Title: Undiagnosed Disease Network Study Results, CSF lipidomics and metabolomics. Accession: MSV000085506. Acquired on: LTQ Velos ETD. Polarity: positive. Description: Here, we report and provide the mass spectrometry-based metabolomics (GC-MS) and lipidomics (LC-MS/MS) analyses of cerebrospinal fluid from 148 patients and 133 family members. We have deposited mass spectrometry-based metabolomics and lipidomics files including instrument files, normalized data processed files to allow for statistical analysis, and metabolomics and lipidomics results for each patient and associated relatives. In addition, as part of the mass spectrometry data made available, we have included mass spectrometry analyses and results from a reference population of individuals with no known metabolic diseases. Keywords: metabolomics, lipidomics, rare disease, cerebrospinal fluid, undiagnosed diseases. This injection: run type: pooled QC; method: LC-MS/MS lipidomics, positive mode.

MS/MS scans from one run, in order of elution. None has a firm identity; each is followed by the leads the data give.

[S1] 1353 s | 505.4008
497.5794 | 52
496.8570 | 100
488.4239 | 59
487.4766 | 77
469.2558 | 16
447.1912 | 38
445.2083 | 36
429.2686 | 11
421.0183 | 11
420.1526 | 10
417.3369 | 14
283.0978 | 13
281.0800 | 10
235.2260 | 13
Best ion formula, uncertain: C30H53N2O4+. A better scan would help confirm this.

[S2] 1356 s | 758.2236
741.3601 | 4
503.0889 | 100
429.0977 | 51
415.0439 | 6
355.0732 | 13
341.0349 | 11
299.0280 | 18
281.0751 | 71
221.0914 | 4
Reads as siloxane background ion. A better scan would help confirm this.

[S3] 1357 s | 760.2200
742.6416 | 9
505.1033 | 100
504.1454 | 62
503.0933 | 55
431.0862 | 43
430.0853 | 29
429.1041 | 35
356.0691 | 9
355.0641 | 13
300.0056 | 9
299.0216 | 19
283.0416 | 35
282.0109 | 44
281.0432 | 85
Reads as siloxane background ion. A better scan would help confirm this.

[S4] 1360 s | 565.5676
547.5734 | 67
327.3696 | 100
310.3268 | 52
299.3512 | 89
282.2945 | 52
Best ion formula, uncertain: C36H73N2O2+. A better scan would help confirm this. Much of the strong signal is not assigned to this ion.

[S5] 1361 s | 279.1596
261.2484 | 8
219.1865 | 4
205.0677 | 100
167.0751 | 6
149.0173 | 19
Ion formula C16H23O4+; adduct and structure open. A better scan would help confirm this. Much of the strong signal is not assigned to this ion.

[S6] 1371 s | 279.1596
279.1562 | 12
149.0238 | 100 C8H5O3+
Likely formula C16H22O4 ([M+H]+, ion C16H23O4+).
Candidates for C16H22O4 [M+H]+, with the chance of each: 35% Dibutyl phthalate, CCCCOC(=O)c1ccccc1C(=O)OCCCC; 6% Diisobutyl phthalate, CC(C)COC(=O)c1ccccc1C(=O)OCC(C)C; 6% Octyl hydrogen phthalate, CCCCCCCCOC(=O)c1ccccc1C(=O)O; 53% not listed

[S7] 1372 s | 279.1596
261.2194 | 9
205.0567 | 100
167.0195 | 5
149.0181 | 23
Ion formula C16H23O4+; adduct and structure open. A better scan would help confirm this. Much of the strong signal is not assigned to this ion.

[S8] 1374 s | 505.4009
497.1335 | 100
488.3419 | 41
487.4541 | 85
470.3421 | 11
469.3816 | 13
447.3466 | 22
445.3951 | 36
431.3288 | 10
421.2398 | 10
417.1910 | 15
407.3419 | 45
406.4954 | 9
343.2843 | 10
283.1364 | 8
Best ion formula, uncertain: C30H53N2O4+. A better scan would help confirm this.

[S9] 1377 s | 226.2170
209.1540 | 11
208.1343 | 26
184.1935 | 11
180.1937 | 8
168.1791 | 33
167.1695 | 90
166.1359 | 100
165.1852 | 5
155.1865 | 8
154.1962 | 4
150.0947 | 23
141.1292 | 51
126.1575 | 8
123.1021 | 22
Best ion formula, uncertain: C14H28NO+.

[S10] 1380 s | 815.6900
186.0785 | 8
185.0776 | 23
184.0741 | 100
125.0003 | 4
Tentatively the lipid SM 42:2;O2 (C47H93N2O6P, [M+H]+). What was isolated is the M+2 isotope of that ion.

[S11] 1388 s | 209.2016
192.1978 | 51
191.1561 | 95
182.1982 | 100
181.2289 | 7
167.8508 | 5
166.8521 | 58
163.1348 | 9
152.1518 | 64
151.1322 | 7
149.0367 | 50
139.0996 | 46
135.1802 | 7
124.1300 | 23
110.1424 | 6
Ion formula C13H25N2+; adduct and structure open. A better scan would help confirm this.

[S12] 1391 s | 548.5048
219.1750 | 3
205.1244 | 3
167.0709 | 10 C9H11O3+
163.1125 | 11 C11H15O+
149.0602 | 68 C9H9O2+
107.0493 | 100 C7H7O+
[M+NH4]+ of C35H62O3; probably Irganox 1076, CCCCCCCCCCCCCCCCCCOC(=O)CCc1cc(C(C)(C)C)c(O)c(C(C)(C)C)c1 or a near isomer.
Candidates for C35H62O3 [M+NH4]+, with the chance of each: 81% Irganox 1076, CCCCCCCCCCCCCCCCCCOC(=O)CCc1cc(C(C)(C)C)c(O)c(C(C)(C)C)c1; 19% not listed

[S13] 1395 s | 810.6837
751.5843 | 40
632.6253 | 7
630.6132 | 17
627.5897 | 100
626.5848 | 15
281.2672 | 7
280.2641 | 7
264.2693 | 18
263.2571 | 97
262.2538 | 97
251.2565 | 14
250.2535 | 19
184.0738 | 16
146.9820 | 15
Ion formula C48H92NO8+; adduct and structure open.

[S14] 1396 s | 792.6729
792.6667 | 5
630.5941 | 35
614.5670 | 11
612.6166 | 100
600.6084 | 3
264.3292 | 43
Best ion formula, uncertain: C48H90NO7+.

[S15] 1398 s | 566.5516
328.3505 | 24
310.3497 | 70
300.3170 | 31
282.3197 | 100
Ion formula C36H72NO3+; adduct and structure open. A better scan would help confirm this. Much of the strong signal is not assigned to this ion.
